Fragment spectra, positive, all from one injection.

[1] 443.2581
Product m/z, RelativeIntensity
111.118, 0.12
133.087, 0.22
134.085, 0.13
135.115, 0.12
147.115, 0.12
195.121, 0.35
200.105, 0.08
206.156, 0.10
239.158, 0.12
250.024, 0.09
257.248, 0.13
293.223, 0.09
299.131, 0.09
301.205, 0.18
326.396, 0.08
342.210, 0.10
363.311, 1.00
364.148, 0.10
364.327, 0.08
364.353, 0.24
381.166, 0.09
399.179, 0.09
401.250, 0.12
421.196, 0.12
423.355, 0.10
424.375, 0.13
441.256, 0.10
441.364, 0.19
Neutral losses: C2H2O to 401.250. Fragments with one fitting formula: 111.118 C8H15+. No formula scored well. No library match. Retention 355 s.

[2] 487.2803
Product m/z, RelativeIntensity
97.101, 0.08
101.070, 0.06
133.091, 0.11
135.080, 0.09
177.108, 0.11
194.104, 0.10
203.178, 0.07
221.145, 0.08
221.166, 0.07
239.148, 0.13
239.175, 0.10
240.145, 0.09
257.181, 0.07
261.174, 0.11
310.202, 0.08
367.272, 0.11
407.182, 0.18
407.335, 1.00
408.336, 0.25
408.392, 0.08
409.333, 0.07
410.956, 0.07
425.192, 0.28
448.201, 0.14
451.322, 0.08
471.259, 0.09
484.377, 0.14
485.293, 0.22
Fragments with one fitting formula: 101.070 C4H9N2O+, 97.101 C7H13+. No formula scored well. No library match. Retention 357 s.

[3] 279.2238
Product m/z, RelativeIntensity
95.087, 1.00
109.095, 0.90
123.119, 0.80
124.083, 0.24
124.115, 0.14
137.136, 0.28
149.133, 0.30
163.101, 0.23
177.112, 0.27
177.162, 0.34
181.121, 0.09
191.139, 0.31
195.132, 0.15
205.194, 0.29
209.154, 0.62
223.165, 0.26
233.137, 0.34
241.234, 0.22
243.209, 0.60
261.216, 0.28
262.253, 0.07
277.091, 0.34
No formula scored well. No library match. Retention 358 s.

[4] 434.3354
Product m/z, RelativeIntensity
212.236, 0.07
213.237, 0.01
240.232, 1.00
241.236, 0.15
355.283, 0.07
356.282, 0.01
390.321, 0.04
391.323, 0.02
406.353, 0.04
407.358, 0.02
Formula candidates: C25H44N3O3+, score 0.10. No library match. Retention 359 s.

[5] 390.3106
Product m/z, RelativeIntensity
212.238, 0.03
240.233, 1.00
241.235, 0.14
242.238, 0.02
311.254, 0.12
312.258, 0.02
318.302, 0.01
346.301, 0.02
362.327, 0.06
Formula candidates: C23H40N3O2+, score 0.34. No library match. Retention 361 s.

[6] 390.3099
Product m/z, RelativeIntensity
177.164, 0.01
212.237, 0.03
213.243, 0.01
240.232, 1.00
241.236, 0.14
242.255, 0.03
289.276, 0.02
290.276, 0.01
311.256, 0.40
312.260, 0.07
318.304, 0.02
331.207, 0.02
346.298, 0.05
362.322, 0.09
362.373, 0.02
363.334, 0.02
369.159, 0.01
Formula candidates: C23H40N3O2+, score 0.12. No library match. Retention 362 s.

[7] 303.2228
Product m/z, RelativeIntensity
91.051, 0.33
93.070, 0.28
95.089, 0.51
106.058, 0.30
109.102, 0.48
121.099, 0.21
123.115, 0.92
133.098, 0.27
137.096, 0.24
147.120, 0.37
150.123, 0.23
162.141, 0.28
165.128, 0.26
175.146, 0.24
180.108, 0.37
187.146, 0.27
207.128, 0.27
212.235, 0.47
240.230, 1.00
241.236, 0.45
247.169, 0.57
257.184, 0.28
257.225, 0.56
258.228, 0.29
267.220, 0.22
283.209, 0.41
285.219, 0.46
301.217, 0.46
Fragments with one fitting formula: 109.102 C8H13+. No formula scored well. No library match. Retention 362 s.

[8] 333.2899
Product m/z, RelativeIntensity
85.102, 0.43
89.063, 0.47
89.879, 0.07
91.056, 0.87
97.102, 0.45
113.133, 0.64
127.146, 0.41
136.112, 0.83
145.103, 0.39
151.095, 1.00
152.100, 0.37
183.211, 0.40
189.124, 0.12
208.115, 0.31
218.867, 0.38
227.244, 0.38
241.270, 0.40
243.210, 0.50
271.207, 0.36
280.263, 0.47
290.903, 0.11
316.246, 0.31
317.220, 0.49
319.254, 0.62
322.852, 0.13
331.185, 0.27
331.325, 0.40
Fragments with one fitting formula: 113.133 C8H17+, 97.102 C7H13+, 85.102 C6H13+. No formula scored well. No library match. Retention 367 s.

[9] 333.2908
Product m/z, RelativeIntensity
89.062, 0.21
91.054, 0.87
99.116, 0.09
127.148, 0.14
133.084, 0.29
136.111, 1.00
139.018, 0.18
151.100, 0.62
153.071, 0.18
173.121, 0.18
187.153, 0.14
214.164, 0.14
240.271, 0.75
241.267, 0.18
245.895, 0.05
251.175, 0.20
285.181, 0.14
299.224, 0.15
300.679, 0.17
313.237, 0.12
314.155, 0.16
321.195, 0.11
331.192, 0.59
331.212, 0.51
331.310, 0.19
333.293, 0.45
Fragments with one fitting formula: 127.148 C9H19+, 99.116 C7H15+. No formula scored well. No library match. Retention 369 s.

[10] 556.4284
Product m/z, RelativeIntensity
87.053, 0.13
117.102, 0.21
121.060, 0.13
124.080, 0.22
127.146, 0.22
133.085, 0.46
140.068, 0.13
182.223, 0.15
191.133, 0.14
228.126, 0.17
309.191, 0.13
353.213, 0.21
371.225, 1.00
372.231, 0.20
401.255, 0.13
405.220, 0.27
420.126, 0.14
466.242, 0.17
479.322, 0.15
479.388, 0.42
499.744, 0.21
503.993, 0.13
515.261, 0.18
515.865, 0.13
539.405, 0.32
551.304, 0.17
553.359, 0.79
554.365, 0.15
Neutral losses: NH3 to 539.405. Fragments with one fitting formula: 117.102 C5H13N2O+. No formula scored well. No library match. Retention 395 s.

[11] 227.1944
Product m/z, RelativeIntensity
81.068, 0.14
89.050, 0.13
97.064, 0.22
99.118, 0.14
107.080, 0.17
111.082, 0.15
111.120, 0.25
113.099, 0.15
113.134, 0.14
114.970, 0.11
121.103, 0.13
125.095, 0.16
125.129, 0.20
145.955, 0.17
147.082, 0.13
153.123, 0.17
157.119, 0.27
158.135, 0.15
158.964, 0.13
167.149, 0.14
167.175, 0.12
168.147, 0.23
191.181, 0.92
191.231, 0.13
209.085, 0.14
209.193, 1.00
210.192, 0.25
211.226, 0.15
Neutral losses: C2H4O2 to 167.175. No formula scored well. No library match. Retention 396 s.

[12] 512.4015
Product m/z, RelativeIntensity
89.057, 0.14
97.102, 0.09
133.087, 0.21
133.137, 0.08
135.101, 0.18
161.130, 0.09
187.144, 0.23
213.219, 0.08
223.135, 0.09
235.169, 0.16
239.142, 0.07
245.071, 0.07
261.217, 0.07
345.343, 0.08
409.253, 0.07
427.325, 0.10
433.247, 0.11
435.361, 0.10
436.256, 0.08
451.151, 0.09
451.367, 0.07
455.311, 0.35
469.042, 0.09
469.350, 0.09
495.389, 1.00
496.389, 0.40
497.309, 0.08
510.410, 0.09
Fragments with one fitting formula: 135.101 C6H15O3+, 97.102 C7H13+. No formula scored well. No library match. Retention 402 s.

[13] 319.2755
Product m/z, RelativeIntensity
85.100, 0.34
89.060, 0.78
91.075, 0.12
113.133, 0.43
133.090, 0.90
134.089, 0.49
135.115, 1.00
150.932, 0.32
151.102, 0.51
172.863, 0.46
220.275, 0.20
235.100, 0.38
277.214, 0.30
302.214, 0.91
Fragments with one fitting formula: 113.133 C8H17+, 91.075 C4H11O2+, 89.060 C4H9O2+, 85.100 C6H13+. Commonly read as 89.060 (polyethylene glycol unit), though other structures fit. No formula scored well. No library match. Retention 404 s.

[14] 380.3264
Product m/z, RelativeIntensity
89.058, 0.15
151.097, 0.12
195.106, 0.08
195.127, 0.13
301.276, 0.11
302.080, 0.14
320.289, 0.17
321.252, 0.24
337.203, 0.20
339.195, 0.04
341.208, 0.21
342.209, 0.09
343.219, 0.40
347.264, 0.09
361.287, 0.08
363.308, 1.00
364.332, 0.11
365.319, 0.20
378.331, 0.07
Neutral losses: C3H9N to 321.252. Fragments with one fitting formula: 89.058 C4H9O2+. Commonly read as 89.058 (polyethylene glycol unit), though other structures fit. No formula scored well. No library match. Retention 405 s.

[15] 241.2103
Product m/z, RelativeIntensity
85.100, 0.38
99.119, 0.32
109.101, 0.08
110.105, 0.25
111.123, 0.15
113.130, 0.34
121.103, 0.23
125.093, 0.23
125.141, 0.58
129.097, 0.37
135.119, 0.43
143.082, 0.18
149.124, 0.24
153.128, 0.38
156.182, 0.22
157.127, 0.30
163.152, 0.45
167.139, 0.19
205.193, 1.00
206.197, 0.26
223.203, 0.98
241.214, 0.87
No formula scored well. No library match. Retention 411 s.

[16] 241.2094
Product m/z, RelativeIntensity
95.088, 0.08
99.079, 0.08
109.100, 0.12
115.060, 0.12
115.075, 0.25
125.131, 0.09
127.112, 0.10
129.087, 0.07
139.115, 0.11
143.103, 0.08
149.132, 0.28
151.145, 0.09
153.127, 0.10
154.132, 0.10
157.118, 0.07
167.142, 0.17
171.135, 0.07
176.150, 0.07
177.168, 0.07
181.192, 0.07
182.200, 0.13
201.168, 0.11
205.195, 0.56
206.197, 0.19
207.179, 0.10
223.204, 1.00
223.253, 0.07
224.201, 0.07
No formula scored well. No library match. Retention 415 s.

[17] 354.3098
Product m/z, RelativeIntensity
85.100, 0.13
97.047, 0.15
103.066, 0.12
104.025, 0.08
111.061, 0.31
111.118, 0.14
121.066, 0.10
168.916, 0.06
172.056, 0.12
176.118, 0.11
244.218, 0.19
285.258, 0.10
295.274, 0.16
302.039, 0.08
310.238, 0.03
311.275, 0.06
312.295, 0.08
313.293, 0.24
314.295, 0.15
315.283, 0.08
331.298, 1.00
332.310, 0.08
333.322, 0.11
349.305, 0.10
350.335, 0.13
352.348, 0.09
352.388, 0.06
Fragments with one fitting formula: 111.118 C8H15+, 85.100 C6H13+. No formula scored well. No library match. Retention 425 s.

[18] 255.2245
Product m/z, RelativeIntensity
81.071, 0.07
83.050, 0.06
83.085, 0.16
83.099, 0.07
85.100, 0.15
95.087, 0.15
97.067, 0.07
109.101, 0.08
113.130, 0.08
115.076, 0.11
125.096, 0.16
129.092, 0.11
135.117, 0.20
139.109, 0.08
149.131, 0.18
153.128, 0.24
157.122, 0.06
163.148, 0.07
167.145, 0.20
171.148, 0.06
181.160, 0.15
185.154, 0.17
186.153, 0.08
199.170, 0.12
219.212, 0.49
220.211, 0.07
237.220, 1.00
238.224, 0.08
No formula scored well. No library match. Retention 430 s.

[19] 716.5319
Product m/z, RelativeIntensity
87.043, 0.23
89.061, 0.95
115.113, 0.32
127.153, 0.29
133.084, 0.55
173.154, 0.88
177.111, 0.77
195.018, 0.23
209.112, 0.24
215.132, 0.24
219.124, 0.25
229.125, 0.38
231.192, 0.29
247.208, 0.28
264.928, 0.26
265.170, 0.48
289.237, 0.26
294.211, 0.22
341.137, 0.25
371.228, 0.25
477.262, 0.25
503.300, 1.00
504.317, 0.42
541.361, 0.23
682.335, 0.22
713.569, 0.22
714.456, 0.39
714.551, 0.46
Fragments with one fitting formula: 89.061 C4H9O2+, 87.043 C4H7O2+. Commonly read as 89.061 (polyethylene glycol unit), though other structures fit. No formula scored well. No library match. Retention 431 s.

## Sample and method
Organism or sample type: Homo sapiens
Mass spectrometer: maXis
Preparation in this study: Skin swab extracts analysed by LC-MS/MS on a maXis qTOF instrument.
Material: skin swab extract
Project: skin swabs
